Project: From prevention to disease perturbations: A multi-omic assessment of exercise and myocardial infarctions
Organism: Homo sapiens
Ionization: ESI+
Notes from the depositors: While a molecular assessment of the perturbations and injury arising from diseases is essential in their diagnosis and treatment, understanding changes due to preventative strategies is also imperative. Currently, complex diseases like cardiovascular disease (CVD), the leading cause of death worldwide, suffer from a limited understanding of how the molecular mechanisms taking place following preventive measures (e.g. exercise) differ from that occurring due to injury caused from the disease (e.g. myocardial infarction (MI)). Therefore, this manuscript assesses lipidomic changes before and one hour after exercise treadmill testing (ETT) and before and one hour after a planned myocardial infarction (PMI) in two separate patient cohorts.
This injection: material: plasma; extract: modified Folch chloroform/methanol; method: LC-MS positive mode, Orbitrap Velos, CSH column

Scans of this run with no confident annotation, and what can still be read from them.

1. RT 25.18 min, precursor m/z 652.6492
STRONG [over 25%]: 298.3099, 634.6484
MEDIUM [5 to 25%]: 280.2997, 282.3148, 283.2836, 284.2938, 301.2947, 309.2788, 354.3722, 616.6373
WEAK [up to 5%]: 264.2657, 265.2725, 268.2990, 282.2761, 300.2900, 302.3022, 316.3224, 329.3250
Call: Tentative composition C42H84NO3+. What was isolated is the M+2 isotope of that ion.

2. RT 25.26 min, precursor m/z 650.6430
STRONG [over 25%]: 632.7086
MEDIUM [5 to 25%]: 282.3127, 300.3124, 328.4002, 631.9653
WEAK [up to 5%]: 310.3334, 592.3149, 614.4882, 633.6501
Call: The ion is C42H84NO3+. A better scan would help confirm this. Some main peaks are unassigned, so the spectrum may be mixed.

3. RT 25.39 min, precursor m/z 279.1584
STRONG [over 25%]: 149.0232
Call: Likely formula C16H22O4 ([M+H]+, ion C16H23O4+). Likely class: Benzene and substituted derivatives. A better scan would help confirm this.
Ranked candidates for C16H22O4 [M+H]+: Dibutyl phthalate, CCCCOC(=O)c1ccccc1C(=O)OCCCC, p=0.25 | Diisobutyl phthalate, CC(C)COC(=O)c1ccccc1C(=O)OCC(C)C, p=0.07 | Octyl hydrogen phthalate, CCCCCCCCOC(=O)c1ccccc1C(=O)O, p=0.05 | other, p=0.63

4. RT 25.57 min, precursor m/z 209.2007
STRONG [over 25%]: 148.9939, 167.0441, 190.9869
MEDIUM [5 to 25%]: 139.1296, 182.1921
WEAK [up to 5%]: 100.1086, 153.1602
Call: The ion is C13H25N2+. A better scan would help confirm this. Some main peaks are unassigned, so the spectrum may be mixed.

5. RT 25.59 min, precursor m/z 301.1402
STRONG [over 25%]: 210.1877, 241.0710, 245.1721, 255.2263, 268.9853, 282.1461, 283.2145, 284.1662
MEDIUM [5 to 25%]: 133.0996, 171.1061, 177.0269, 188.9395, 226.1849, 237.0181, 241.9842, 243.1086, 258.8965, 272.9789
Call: Tentative composition C16H22NaO4+. A better scan would help confirm this.

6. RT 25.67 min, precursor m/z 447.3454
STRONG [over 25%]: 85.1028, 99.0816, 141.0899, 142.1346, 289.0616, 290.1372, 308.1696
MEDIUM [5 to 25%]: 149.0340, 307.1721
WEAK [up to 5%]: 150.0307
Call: Tentative composition C28H47O4+. A better scan would help confirm this. Some main peaks are unassigned, so the spectrum may be mixed.

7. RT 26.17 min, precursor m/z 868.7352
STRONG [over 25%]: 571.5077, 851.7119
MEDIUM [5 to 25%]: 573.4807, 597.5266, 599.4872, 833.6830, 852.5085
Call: Losses from the precursor: NH3 to 851.7119. Likely formula C55H94O6 ([M+NH4]+, ion C55H98NO6+). Likely class: Glycerolipids. A better scan would help confirm this.

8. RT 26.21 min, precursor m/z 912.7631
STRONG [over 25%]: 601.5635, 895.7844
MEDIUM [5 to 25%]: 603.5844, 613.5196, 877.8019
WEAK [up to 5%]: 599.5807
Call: Tentative composition C57H102NO7+. A better scan would help confirm this.

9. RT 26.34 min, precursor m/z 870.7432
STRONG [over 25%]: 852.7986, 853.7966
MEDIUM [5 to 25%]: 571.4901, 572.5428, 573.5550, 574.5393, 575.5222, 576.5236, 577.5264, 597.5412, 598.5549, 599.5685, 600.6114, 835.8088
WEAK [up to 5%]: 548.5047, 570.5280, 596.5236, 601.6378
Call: The ion is C55H98NO6+. What was isolated is the M+2 isotope of that ion.

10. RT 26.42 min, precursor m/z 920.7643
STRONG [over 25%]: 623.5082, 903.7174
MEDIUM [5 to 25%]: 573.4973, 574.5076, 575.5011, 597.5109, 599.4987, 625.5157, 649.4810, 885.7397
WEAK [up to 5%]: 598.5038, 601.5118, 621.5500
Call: Tentative composition C59H102NO6+.

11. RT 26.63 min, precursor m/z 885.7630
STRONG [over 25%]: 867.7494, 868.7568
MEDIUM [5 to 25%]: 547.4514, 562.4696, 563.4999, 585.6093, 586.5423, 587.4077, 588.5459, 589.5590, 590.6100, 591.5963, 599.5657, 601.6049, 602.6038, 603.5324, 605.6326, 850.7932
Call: The ion is C55H101N2O6+. This ion alone may not settle the call.

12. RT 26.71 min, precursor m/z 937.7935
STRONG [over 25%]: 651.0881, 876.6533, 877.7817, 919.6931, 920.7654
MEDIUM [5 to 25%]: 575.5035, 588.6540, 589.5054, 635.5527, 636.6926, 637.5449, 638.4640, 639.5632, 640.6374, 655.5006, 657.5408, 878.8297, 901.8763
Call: Tentative composition C59H105N2O6+. This ion alone may not settle the call.

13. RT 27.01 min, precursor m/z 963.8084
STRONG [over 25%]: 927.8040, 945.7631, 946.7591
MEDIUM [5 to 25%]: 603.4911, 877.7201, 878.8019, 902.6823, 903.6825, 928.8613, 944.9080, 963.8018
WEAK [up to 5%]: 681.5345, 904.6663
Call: Tentative composition C61H107N2O6+. This ion alone may not settle the call. Some main peaks are unassigned, so the spectrum may be mixed.

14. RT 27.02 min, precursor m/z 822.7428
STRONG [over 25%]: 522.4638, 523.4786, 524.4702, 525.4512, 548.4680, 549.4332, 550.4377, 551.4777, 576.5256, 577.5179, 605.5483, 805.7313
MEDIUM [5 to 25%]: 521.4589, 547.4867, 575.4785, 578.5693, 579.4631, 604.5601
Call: Tentative composition C51H98NO6+. What was isolated is the M+2 isotope of that ion.

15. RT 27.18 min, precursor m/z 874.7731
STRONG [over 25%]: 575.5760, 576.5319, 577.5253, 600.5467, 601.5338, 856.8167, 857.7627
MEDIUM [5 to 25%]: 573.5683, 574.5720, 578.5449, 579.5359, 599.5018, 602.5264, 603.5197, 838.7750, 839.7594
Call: Tentative composition C55H102NO6+. What was isolated is the M+2 isotope of that ion.

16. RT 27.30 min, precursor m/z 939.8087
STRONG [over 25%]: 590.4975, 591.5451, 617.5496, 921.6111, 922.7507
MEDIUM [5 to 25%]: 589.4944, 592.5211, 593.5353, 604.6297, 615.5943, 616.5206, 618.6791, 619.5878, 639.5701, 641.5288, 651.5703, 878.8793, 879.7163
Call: Tentative composition C59H107N2O6+. This ion alone may not settle the call.

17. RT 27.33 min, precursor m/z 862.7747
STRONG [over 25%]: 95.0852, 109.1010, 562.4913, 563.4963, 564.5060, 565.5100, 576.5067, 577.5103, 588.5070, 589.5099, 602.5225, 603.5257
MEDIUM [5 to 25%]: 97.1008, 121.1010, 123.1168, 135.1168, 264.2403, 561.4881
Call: Tentative composition C54H102NO6+. What was isolated is the M+2 isotope of that ion.

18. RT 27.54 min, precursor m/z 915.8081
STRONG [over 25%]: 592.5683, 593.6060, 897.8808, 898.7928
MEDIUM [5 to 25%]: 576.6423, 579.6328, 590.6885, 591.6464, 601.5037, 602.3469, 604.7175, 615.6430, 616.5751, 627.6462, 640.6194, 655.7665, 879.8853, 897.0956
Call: The ion is C57H107N2O6+. This ion alone may not settle the call.

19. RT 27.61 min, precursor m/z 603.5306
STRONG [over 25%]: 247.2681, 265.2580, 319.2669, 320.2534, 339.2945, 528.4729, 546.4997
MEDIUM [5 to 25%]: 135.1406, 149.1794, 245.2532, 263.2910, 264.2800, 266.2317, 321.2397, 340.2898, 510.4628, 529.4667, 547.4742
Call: The ion is C39H71O4+. A better scan would help confirm this. Some main peaks are unassigned, so the spectrum may be mixed.

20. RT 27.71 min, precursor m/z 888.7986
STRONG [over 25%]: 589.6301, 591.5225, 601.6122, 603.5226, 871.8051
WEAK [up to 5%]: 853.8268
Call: Tentative composition C56H106NO6+. Likely class: Glycerolipids.

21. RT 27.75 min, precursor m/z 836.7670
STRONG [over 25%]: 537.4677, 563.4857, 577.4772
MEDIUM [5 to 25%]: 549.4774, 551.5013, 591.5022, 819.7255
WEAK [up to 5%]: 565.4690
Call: The ion is C52H102NO6+. A better scan would help confirm this. Some main peaks are unassigned, so the spectrum may be mixed.

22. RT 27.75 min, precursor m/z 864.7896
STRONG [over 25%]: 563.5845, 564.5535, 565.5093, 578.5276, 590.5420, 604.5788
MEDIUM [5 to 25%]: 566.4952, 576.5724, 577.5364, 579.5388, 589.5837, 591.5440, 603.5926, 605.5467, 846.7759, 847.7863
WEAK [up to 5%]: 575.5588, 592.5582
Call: Tentative composition C54H104NO6+. What was isolated is the M+2 isotope of that ion.

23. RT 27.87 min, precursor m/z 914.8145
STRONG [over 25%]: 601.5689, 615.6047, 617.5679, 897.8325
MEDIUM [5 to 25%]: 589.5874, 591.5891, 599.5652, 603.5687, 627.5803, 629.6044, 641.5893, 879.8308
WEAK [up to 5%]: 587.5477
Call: The ion is C58H108NO6+. A better scan would help confirm this.

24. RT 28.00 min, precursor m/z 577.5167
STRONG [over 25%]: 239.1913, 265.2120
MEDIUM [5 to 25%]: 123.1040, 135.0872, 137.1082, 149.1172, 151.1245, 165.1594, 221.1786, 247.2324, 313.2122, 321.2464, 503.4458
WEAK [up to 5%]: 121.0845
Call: Tentative composition C37H69O4+. A better scan would help confirm this. Some main peaks are unassigned, so the spectrum may be mixed.

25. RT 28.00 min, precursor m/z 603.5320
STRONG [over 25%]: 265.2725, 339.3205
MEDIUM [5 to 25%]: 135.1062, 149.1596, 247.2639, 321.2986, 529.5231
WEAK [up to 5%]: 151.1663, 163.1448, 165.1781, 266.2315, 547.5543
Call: Tentative composition C39H71O4+. A better scan would help confirm this. Some main peaks are unassigned, so the spectrum may be mixed.
